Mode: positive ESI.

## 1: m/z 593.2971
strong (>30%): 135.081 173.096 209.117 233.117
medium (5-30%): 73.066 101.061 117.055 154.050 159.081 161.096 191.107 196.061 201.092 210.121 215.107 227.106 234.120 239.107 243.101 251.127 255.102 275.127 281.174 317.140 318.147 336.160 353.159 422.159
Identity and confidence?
Small ions: 135.081 C9H11O+, 117.055 C5H9O3+, 101.061 C5H9O2+, 73.066 C4H9O+. No confident formula. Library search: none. Retention 6.0 min.

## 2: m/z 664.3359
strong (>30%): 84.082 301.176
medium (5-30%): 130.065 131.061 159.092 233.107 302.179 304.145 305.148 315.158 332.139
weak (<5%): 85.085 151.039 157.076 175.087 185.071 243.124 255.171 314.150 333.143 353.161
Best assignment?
Small ions: 159.092 C10H11N2+, 131.061 C8H7N2+, 130.065 C9H8N+, 84.082 C5H10N+. No confident formula. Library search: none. Retention 6.0 min.

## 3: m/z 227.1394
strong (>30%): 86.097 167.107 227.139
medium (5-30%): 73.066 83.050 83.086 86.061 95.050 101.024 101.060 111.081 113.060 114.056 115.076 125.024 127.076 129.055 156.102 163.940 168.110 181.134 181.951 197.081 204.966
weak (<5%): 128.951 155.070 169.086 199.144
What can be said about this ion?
Best ion formula, uncertain: C11H19N2O3+. Confidence 0.63. Retention 5.8 min.
Annotated peaks: 73.066: C4H9O+; 83.050: C5H7O+; 83.086: C6H11+; 86.061: C4H8NO+; 86.097: C5H12N+; 95.050: C6H7O+; 101.024: C4H5O3+; 101.060: C5H9O2+; 111.081: C7H11O+; 113.060: C6H9O2+; 114.056: C5H8NO2+; 115.076: C6H11O2+; 125.024: C6H5O3+; 127.076: C7H11O2+; 129.055: C6H9O3+ (C5H10N2 lost); 155.070: C8H11O3+ (C3H8N2 lost); 156.102: C8H14NO2+ (C3H5NO lost); 167.107: C10H15O2+ (CH4N2O lost); 169.086: C9H13O3+ (C2H6N2 lost); 181.134: C10H17N2O+ (CH2O2 lost); 199.144: C10H19N2O2+ (CO lost); 227.139: C11H19N2O3+ (precursor)

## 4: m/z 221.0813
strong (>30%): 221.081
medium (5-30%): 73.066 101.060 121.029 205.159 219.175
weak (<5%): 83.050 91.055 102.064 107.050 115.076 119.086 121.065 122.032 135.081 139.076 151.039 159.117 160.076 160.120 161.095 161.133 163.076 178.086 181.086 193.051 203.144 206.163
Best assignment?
C12H13O4+; most likely C12H12O4 as [M+H]+. No structure assigned. This scan alone may not settle the call. Confidence 0.73. Retention 5.8 min.
Annotated peaks: 73.066: C4H9O+; 83.050: C5H7O+; 91.055: C7H7+; 101.060: C5H9O2+; 107.050: C7H7O+; 119.086: C9H11+; 121.029: C7H5O2+; 121.065: C8H9O+; 135.081: C9H11O+ (C3H2O3 lost); 139.076: C8H11O2+ (C4H2O2 lost); 151.039: C8H7O3+ (C4H6O lost); 163.076: C10H11O2+ (C2H2O2 lost); 221.081: C12H13O4+ (precursor)

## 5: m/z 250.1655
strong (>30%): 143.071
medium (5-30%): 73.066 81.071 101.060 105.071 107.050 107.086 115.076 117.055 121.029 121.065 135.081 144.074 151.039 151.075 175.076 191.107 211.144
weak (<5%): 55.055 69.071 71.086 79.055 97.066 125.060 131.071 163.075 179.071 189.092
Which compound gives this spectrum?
Best ion formula, uncertain: C11H24NO5+. Much of the strong signal is not assigned to this ion. Retention 6.1 min.

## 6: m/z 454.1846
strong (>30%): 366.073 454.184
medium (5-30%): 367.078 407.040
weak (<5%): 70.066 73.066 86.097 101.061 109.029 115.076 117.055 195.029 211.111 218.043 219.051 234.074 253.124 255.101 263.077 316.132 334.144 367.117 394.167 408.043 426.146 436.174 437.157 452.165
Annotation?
Small ions: 115.076 C6H11O2+, 101.061 C5H9O2+, 86.097 C5H12N+, 73.066 C4H9O+. No confident formula. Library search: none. Retention 6.1 min.

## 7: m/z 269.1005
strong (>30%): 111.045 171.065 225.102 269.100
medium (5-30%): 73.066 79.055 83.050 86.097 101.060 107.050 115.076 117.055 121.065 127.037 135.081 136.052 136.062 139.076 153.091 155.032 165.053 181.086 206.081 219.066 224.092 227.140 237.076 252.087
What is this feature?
Mass differences fit CH4O to 237.076. Small ions: 136.062 C5H6N5+, 135.081 C9H11O+, 117.055 C5H9O3+, 115.076 C6H11O2+, 111.045 C6H7O2+, 107.050 C7H7O+, 101.060 C5H9O2+, 86.097 C5H12N+, 83.050 C5H7O+, 79.055 C6H7+, 73.066 C4H9O+. No confident formula. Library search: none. Retention 5.8 min.

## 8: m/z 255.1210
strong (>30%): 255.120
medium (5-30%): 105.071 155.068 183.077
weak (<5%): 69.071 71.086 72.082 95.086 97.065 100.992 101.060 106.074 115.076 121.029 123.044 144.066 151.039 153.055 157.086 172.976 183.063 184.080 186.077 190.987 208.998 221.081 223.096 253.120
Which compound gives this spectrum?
Small ions: 115.076 C6H11O2+, 105.071 C8H9+, 101.060 C5H9O2+, 97.065 C6H9O+, 95.086 C7H11+, 72.082 C4H10N+, 71.086 C5H11+, 69.071 C5H9+. No confident formula. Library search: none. Retention 5.8 min.

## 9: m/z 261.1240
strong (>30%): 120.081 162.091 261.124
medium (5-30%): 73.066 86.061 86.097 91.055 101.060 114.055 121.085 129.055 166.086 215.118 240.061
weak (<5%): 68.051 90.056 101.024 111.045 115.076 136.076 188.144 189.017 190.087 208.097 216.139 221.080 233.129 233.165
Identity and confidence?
C14H17N2O3+; most likely C14H16N2O3 as [M+H]+. No structure assigned. Likely class: Carboxylic acids and derivatives. Confidence 0.84. Retention 5.8 min.
Chance of each structure for C14H16N2O3 [M+H]+: cyclo(Phe-4-Hyp), O=C1C(Cc2ccccc2)N=C(O)C2CC(O)CN12: 27%; cyclo(-L-Phe-D-6-Hyp), O=C1C(Cc2ccccc2)N=C(O)C2(O)CCCN12: 24%; 3S-hydroxylcyclo(S-Pro-S-Phe), O=C1NC(Cc2ccccc2)C(=O)N2C(O)CCC12: 7%; something else: 42%
Annotated peaks: 73.066: C4H9O+; 86.061: C4H8NO+; 86.097: C5H12N+; 90.056: C3H8NO2+; 91.055: C7H7+; 101.060: C5H9O2+; 111.045: C6H7O2+; 114.055: C5H8NO2+; 120.081: C8H10N+; 129.055: C6H9O3+; 162.091: C10H12NO+ (C4H5NO2 lost); 166.086: C9H12NO2+ (C5H5NO lost); 215.118: C13H15N2O+ (CH2O2 lost); 261.124: C14H17N2O3+ (precursor)

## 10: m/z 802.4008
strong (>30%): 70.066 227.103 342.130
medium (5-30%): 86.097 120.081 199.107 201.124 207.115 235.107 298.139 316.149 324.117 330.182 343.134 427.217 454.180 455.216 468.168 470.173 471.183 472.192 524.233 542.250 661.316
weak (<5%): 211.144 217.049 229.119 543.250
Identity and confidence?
Small ions: 120.081 C8H10N+, 86.097 C5H12N+. No confident formula. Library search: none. Retention 6.1 min.

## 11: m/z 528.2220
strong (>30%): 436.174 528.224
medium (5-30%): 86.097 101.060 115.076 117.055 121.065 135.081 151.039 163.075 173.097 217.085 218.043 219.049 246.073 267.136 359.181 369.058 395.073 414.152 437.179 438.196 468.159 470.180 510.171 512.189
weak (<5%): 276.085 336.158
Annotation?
Small ions: 135.081 C9H11O+, 121.065 C8H9O+, 117.055 C5H9O3+, 115.076 C6H11O2+, 101.060 C5H9O2+, 86.097 C5H12N+. No confident formula. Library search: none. Retention 5.8 min.

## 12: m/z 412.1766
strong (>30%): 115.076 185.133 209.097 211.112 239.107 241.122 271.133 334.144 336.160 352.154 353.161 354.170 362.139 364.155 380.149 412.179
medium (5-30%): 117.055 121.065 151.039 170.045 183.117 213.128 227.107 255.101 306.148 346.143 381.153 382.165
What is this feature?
Reads as calcium adduct ion (CaC16H35NO6Cl+). Confidence 0.50. Retention 5.8 min.

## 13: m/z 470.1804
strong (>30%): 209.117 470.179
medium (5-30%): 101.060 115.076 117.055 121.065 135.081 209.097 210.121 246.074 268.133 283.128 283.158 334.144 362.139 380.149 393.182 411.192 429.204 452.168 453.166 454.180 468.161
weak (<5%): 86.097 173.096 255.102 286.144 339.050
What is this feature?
Small ions: 135.081 C9H11O+, 121.065 C8H9O+, 117.055 C5H9O3+, 115.076 C6H11O2+, 101.060 C5H9O2+, 86.097 C5H12N+. No confident formula. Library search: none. Retention 5.8 min.

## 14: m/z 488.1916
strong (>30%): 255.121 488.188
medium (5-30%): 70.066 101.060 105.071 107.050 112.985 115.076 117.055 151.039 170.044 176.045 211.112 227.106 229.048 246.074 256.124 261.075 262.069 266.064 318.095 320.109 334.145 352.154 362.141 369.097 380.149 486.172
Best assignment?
Small ions: 117.055 C5H9O3+, 115.076 C6H11O2+, 107.050 C7H7O+, 105.071 C8H9+, 101.060 C5H9O2+, 70.066 C4H8N+. No confident formula. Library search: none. Retention 5.8 min.

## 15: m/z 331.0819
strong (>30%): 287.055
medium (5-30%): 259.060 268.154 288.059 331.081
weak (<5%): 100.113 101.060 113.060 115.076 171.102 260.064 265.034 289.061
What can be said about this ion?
Formula candidates: C17H15O7+, score 0.90. If right, neutral C17H14O7, [M+H]+. Under C17H15O7+: peaks explained: 287.055 C15H11O6+, 259.060 C14H11O5+. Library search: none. Retention 5.8 min.

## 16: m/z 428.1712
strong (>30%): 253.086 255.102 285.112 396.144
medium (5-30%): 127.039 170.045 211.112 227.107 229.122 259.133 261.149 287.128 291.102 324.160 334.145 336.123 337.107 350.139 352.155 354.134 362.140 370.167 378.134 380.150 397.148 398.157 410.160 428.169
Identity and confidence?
Best ion formula, uncertain: C23H26NO7+. Another ion of the same compound would help confirm this. Confidence 0.69. Retention 5.9 min.
Annotated peaks: 127.039: C6H7O3+; 170.045: C7H8NO4+; 211.112: C15H15O+; 227.107: C15H15O2+; 253.086: C16H13O3+; 255.102: C16H15O3+; 259.133: C16H19O3+; 261.149: C16H21O3+; 285.112: C17H17O4+; 287.128: C17H19O4+; 291.102: C19H15O3+; 324.160: C20H22NO3+; 334.145: C21H20NO3+ (C2H6O4 lost); 336.123: C20H18NO4+ (C3H8O3 lost); 337.107: C20H17O5+ (C3H9NO2 lost); 350.139: C21H20NO4+ (C2H6O3 lost); 352.155: C21H22NO4+ (C2H4O3 lost); 354.134: C20H20NO5+ (C3H6O2 lost); 362.140: C22H20NO4+ (CH6O3 lost); 370.167: C21H24NO5+ (C2H2O2 lost); 378.134: C22H20NO5+ (CH6O2 lost); 380.150: C22H22NO5+ (CH4O2 lost); 396.144: C22H22NO6+ (CH4O lost); 410.160: C23H24NO6+ (H2O lost); 428.169: C23H26NO7+ (precursor)

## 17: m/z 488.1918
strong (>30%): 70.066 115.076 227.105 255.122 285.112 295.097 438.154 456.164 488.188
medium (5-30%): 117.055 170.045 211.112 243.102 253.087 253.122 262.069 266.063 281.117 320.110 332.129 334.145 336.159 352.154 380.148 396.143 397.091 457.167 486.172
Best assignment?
Mass differences fit C8H13NO5 to 285.112. Small ions: 117.055 C5H9O3+, 115.076 C6H11O2+, 70.066 C4H8N+. No confident formula. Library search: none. Retention 6.0 min.

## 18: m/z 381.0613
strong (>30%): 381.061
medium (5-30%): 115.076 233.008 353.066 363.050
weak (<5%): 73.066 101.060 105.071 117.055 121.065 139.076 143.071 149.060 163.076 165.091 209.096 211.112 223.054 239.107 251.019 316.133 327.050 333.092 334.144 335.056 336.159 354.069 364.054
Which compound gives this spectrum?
Formula candidates: C20H13O8+, score 0.84. Under C20H13O8+: assigned ions: 363.050 C20H11O7+, 353.066 C19H13O7+, 335.056 C19H11O6+, 327.050 C17H11O7+, 251.019 C11H7O7+. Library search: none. Retention 5.8 min.

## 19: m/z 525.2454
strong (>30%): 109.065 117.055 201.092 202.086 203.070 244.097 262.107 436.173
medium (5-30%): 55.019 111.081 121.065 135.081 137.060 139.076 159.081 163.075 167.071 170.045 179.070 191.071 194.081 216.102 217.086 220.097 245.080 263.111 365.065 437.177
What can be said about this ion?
Small ions: 121.065 C8H9O+, 117.055 C5H9O3+, 111.081 C7H11O+, 109.065 C7H9O+. No confident formula. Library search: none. Retention 5.9 min.

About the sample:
Species: Fusarium fujikuroi
Instrument: Q Exactive
Study design: Fusarium fujikuroi was grown in high- or low-nitrogen ICI medium, with or without conditioned medium from Ralstonia solanacearum GMI1000 or its ralsolamycin-deficient ΔrmyA mutant. The study asks how the bacterial lipopeptide ralsolamycin changes fungal secondary metabolite production.
Medium: low-nitrogen ICI medium (6 mM NH4NO3)
Treatment: conditioned medium of R. solanacearum ΔrmyA mutant (no ralsolamycin)
Material: culture extract
Data set: Fusarium
